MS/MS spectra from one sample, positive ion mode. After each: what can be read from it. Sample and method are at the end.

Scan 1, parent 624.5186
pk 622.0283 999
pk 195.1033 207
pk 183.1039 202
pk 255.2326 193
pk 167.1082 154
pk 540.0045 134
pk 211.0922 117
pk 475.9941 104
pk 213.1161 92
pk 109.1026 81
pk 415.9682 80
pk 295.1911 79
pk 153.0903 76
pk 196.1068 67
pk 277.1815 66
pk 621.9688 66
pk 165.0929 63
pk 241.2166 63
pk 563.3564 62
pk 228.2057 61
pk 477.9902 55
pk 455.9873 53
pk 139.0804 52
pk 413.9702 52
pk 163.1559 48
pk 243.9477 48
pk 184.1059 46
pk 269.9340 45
Ion formula probably C37H70NO6+. Some main peaks are unassigned, so the spectrum may be mixed. Retention 569 s.

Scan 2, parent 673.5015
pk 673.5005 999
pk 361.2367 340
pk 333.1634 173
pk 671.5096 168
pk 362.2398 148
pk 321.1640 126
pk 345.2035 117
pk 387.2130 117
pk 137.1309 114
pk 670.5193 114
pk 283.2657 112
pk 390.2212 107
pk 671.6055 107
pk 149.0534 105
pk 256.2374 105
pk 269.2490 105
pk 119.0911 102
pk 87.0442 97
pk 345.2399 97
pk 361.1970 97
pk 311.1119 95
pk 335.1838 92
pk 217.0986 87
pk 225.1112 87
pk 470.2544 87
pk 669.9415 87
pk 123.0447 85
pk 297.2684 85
By mass alone: 123.0447 C7H7O2+, 87.0442 C4H7O2+. Retention 568 s.

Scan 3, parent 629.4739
pk 317.1737 999
pk 629.4715 412 C37H66NaO6+ precursor
pk 318.1765 160
pk 347.2184 109 C19H32NaO4+
pk 153.0903 71 C9H13O2+
pk 313.2760 65
pk 319.1703 65
pk 345.1990 61
pk 315.1565 58 C17H24NaO4+
pk 627.4592 51
pk 345.2399 49 C20H34NaO3+
pk 559.4337 46
pk 348.2176 43
pk 253.2172 40
pk 346.2041 40
pk 559.3741 39
pk 317.2999 37
pk 482.8001 36
pk 151.1100 35
pk 626.4995 35
pk 119.0811 32
pk 235.1341 32
pk 369.1504 32
pk 627.5070 32
pk 195.0624 31
pk 314.2812 31
pk 355.2606 31
pk 127.0755 30
Ion formula probably C37H66NaO6+. This ion alone may not settle the call. Estimated probability 0.68. Retention 563 s.

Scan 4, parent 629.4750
pk 317.1721 999 C17H26NaO4+
pk 629.4725 302 C37H66NaO6+ precursor
pk 318.1754 170
pk 319.1876 99 C17H28NaO4+
pk 627.4575 99
pk 315.1565 91 C17H24NaO4+
pk 177.0872 77
pk 626.5038 75
pk 345.2012 63
pk 627.3655 60
pk 375.2506 58 C21H36NaO4+
pk 585.5308 55
pk 221.1549 53 C14H21O2+
pk 329.1538 46
pk 347.2197 46
pk 109.0677 44
pk 110.0683 44
pk 337.2783 42
pk 117.0967 40
pk 195.0958 40
pk 217.1300 40
pk 222.1303 40
pk 281.1262 40
pk 201.0937 39
pk 347.3589 39
pk 515.4340 39
pk 291.1984 38
pk 308.1510 38
Ion C37H66NaO6+, likely [M+Na]+ of C37H66O6; structure open. This ion alone may not settle the call. Estimated probability 0.76. Retention 562 s.

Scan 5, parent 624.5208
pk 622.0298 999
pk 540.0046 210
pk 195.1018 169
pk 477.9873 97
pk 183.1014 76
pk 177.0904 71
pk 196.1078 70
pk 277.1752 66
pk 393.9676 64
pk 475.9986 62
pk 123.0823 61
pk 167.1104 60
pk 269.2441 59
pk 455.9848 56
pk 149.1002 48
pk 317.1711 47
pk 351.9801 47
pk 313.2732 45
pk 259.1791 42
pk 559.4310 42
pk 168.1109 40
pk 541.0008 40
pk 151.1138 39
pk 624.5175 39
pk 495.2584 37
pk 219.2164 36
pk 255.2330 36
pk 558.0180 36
Ion formula probably C37H70NO6+. A better scan would help confirm this. Some main peaks are unassigned, so the spectrum may be mixed. Retention 563 s.

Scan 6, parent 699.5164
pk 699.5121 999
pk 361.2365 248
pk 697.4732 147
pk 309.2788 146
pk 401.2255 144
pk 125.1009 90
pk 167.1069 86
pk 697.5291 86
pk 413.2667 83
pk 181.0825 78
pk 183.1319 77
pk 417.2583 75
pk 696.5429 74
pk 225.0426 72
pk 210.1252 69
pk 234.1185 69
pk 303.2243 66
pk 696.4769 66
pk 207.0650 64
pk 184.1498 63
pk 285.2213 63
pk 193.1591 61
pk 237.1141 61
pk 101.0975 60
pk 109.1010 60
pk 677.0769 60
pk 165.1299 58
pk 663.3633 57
By mass alone: 109.1010 C8H13+. Retention 572 s.

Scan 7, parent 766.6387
pk 255.2320 999 C16H31O2+
pk 256.2354 186
pk 227.2015 130 C14H27O2+
pk 241.2166 109 C15H29O2+
pk 283.2635 64 C18H35O2+
pk 766.6340 47 C42H88NO10+ precursor
pk 764.5895 43
pk 763.8348 38
pk 269.2474 37
pk 85.0990 36
pk 445.3016 31
pk 353.2307 29
pk 195.0989 28
pk 270.2585 28
pk 299.2563 26
pk 137.1311 25
pk 177.1112 25
pk 387.3126 24
pk 247.0142 24
pk 537.4578 23
pk 764.5184 23
pk 133.0775 22
pk 447.2876 22
pk 485.2845 22
pk 275.2047 21
pk 403.3654 21
pk 157.1050 21
pk 191.1057 21
Ion formula probably C42H88NO10+. Estimated probability 0.66. Retention 577 s.
Chance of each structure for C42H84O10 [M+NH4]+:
- CCCCCCCCCCCCCC(=O)OCCOCCOCCOCCOCCOCCOCCOCCOCCCCCCCCCCCC (in silico) (14%)
- CCCCCCCCCCCCCCOCCOCCOCCOCCOCCOCCOCCOCCOC(=O)CCCCCCCCCCC (in silico) (3%)
- none of these (83%)

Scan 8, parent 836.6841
pk 281.2471 999 C18H33O2+
pk 282.2533 245
pk 836.6813 125 C46H94NO11+ precursor
pk 253.2178 105 C16H29O2+
pk 267.2311 102 C17H31O2+
pk 117.0909 92 C6H13O2+
pk 87.0452 65
pk 177.1154 65
pk 833.6116 60
pk 237.2279 58
pk 233.1799 51
pk 571.3738 51
pk 107.0661 50
pk 283.2682 48
pk 113.1357 45
pk 257.2482 45 C16H33O2+
pk 137.1325 42 C10H17+
pk 254.2220 42
pk 263.2430 42
pk 192.1864 40
pk 287.6821 40
pk 307.2027 40
pk 371.7498 40
pk 219.2120 39
pk 125.0990 38
pk 183.0564 38
pk 525.3290 38
pk 543.3134 38
Ion C46H94NO11+, likely [M+NH4]+ of C46H90O11; structure open. A better scan would help confirm this. Estimated probability 0.81. Retention 577 s.
Chance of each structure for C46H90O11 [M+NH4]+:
- CCCCCCC=CCCCCCCCC(=O)OCCOCCOCCOCCOCCOCCOCCOCCOCCOCCCCCCCCCCCC (in silico) (13%)
- none of these (87%)

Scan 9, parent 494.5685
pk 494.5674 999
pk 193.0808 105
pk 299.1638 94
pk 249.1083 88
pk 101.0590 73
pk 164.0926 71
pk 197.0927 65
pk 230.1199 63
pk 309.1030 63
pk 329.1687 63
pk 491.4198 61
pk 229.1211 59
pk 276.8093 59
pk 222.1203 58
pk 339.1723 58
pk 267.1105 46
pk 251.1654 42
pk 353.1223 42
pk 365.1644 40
Ion formula probably C34H72N+. A better scan would help confirm this. Retention 574 s.

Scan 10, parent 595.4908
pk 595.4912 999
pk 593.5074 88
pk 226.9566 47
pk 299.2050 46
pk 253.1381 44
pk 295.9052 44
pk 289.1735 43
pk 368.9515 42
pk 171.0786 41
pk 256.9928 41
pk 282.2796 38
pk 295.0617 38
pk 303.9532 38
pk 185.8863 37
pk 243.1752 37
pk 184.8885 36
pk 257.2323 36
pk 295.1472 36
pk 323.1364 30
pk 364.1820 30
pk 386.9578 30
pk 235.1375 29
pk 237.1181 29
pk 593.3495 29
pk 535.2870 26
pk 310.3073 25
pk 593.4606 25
Ion formula probably C34H68NaO6+. This ion alone may not settle the call. Retention 595 s.

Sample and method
Sample origin: Homo sapiens
Instrument: maXis
Treatment: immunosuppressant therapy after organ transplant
Time: lab visit
Side: Right
Material: face skin swab
Extract: methanol 100%
Clinical group: transplant recipients, chronic illness
Method: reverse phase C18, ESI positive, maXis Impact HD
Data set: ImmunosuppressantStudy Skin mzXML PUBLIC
